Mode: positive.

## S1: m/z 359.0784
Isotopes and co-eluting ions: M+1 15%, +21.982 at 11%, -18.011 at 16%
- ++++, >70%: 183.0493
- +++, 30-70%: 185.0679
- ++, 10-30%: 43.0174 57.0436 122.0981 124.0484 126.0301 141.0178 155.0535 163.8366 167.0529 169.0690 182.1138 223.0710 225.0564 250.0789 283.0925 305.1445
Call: Ranked ion formulas (unconfirmed): C16H15N4O4S+ 0.13. Mass differences fit C6H8O6 to 183.0493. Low-mass fragments fit 57.0436 C2H5N2+, 43.0174 C2H3O+. Retention 296 s. Energy setting: 20.

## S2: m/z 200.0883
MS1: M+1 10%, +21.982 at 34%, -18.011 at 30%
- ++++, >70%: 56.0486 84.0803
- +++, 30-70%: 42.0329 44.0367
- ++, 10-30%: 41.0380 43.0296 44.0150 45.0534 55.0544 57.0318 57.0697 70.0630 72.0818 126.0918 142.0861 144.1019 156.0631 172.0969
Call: Ion formula probably C9H14NO4+. A better scan would help confirm this. Retention 296 s. Energy setting: 20.
Peaks:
  41.0380 C3H5+
  42.0329 C2H4N+
  55.0544 C4H7+
  56.0486 C3H6N+
  57.0318 C3H5O+
  57.0697 C4H9+
  70.0630 C4H8N+
  72.0818 C4H10N+
  84.0803 C5H10N+
  126.0918 C7H12NO+ (loss of C2H2O3)
  142.0861 C7H12NO2+ (loss of C2H2O2)
  144.1019 C7H14NO2+ (loss of C2O2)
  156.0631 C7H10NO3+ (loss of C2H4O)
  172.0969 C8H14NO3+ (loss of CO)

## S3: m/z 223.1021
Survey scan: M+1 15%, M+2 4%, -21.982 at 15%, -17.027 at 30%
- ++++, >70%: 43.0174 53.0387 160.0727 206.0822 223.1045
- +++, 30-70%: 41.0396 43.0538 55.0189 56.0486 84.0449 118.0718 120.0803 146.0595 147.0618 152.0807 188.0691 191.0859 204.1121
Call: Low-mass fragments fit 56.0486 C3H6N+, 43.0538 C3H7+, 41.0396 C3H5+. Retention 296 s. Energy setting: 20.

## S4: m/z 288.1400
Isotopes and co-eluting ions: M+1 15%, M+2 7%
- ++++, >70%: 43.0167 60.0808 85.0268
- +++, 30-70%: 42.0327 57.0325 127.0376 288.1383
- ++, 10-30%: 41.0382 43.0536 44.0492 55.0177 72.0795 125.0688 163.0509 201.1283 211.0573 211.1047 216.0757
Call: Low-mass fragments fit 72.0795 C4H10N+, 60.0808 C3H10N+, 57.0325 C3H5O+, 55.0177 C3H3O+, 44.0492 C2H6N+, 43.0536 C3H7+, 43.0167 C2H3O+, 42.0327 C2H4N+, 41.0382 C3H5+. Retention 298 s. Energy setting: 20.

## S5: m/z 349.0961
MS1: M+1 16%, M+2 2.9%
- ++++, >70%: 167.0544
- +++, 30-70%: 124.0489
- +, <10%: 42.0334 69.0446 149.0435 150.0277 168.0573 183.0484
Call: Likely siloxane background ion. Retention 298 s. Energy setting: 20.

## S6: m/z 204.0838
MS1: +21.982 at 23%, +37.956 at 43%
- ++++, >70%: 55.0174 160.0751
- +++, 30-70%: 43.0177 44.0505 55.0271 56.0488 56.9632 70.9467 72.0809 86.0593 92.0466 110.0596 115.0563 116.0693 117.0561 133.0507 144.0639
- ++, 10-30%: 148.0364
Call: Ion formula probably C8H14NO5+. A better scan would help confirm this. Retention 299 s. Energy setting: 20.
Peaks:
  43.0177 C2H3O+
  44.0505 C2H6N+
  55.0174 C3H3O+
  56.0488 C3H6N+
  72.0809 C4H10N+
  86.0593 C4H8NO+
  110.0596 C6H8NO+ (loss of C2H6O4)
  116.0693 C5H10NO2+ (loss of C3H4O3)
  144.0639 C6H10NO3+ (loss of C2H4O2)

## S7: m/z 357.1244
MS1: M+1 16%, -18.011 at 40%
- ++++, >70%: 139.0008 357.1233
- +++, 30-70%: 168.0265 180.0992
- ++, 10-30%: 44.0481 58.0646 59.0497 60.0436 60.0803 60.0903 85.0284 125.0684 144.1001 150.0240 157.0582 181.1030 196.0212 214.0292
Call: Low-mass fragments fit 60.0803 C3H10N+, 60.0436 C2H6NO+, 59.0497 C3H7O+, 58.0646 C3H8N+, 44.0481 C2H6N+. Retention 300 s. Energy setting: 20.

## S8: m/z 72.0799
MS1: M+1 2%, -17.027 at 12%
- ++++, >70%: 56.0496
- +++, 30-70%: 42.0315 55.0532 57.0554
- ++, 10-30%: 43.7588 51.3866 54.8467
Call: Composition C4H10N+; not identified further. May be an in-source fragment. Retention 300 s. Energy setting: 20.
Peaks:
  55.0532 C4H7+ (loss of NH3)
  56.0496 C3H6N+ (loss of CH4)

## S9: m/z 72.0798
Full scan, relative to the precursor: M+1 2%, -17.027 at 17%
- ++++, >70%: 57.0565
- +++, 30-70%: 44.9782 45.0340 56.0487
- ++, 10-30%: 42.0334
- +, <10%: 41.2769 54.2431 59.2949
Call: Ion formula probably C4H10N+. Retention 300 s. Energy setting: 20.
Structure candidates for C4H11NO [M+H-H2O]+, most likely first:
  Dimethylethanolamine, CN(C)CCO, p=0.30
  other, p=0.70
Peaks:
  42.0334 C2H4N+ (loss of C2H6)
  56.0487 C3H6N+ (loss of CH4)

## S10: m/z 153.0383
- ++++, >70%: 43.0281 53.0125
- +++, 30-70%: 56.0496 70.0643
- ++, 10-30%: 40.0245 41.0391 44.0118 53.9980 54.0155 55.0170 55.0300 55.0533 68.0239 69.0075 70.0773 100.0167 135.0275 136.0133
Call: Ion formula probably C5H5N4O2+. Retention 300 s. Energy setting: 20.
Peaks:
  41.0391 C3H5+
  44.0118 CH2NO+
  53.0125 C2HN2+
  53.9980 C2NO+ (loss of C3H5N3O)
  55.0300 C2H3N2+ (loss of C3H2N2O2)
  69.0075 C2HN2O+ (loss of C3H4N2O)

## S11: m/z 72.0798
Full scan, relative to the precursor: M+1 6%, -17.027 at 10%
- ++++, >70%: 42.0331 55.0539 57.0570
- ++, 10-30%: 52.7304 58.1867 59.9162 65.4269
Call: Composition C4H10N+; not identified further. Retention 301 s. Energy setting: 20.
Peaks:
  42.0331 C2H4N+ (loss of C2H6)
  55.0539 C4H7+ (loss of NH3)

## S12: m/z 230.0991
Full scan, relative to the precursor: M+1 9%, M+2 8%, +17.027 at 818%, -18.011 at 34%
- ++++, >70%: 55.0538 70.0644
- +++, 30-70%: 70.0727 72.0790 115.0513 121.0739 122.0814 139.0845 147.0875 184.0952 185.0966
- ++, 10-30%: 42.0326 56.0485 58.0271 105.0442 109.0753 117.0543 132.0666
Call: Ion formula probably C10H16NO5+. A better scan would help confirm this. Retention 301 s. Energy setting: 20.
Peaks:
  42.0326 C2H4N+
  55.0538 C4H7+
  56.0485 C3H6N+
  58.0271 C2H4NO+
  70.0644 C4H8N+
  72.0790 C4H10N+
  117.0543 C5H9O3+
  122.0814 C4H12NO3+
  132.0666 C5H10NO3+ (loss of C5H6O2)
  184.0952 C9H14NO3+ (loss of CH2O2)

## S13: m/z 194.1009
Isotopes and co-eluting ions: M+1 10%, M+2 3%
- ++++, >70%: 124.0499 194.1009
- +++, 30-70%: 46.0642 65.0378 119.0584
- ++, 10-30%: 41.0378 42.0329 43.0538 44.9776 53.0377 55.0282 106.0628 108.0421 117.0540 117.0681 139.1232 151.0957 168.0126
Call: Ion formula probably C8H12N5O+. A better scan would help confirm this. Retention 301 s. Energy setting: 20.
Structure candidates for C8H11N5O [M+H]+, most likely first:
  CN(C)c1nc(O)c2c(ncn2C)n1, p=0.29
  2-(dimethylamino)-9-methyl-1H-purin-6-one, CN(C)c1nc2c(ncn2C)c(=O)[nH]1, p=0.05
  other, p=0.66
Peaks:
  41.0378 C3H5+
  42.0329 C2H4N+
  43.0538 C3H7+
  46.0642 C2H8N+
  53.0377 C4H5+
  55.0282 C2H3N2+
  65.0378 C5H5+
  119.0584 C7H7N2+ (loss of CH5N3O)
  124.0499 C5H6N3O+ (loss of C3H6N2)
  151.0957 C7H11N4+ (loss of HNCO)
  194.1009 C8H12N5O+ (precursor)

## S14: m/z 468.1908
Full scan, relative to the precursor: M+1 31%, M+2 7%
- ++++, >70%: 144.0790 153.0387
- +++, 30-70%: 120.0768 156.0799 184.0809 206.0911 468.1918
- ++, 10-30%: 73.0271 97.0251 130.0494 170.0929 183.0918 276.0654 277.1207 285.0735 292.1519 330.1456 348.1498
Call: Low-mass fragments fit 73.0271 C3H5O2+. Retention 301 s. Energy setting: 20.

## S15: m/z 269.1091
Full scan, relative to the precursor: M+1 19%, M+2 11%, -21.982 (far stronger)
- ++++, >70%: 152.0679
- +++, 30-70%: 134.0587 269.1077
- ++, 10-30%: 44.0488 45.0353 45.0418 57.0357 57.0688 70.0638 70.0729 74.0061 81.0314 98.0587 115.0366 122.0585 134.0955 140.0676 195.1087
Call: [M+Na]+ of C10H18N2O5; best candidate, uncertain: gamma-glutamylvaline, CC(C)C(NC(=O)CCC(N)C(=O)O)C(=O)O. Class: Carboxylic acids and derivatives. Another ion of the same compound would help confirm this. Retention 301 s. Energy setting: 20.
Peaks:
  44.0488 C2H6N+
  57.0688 C4H9+
  70.0638 C4H8N+
  134.0955 C9H12N+
  140.0676 C5H11NNaO2+
  152.0679 C6H11NNaO2+
  195.1087 C8H16N2NaO2+ (loss of C2H2O3)
  269.1077 C10H18N2NaO5+ (precursor)

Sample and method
Source: Homo sapiens
Mass spectrometer: Bruker TIMS tof MS
Sample metadata: extract: untreated raw urine; material: urine; factor: Metabolite peak Area; chromatography: Reversed phase; Bruker Intensity Solo 1.8 C18-2 (2.1 × 100 mm 1.8 μm 90 Å); sample source: Urine
Dataset: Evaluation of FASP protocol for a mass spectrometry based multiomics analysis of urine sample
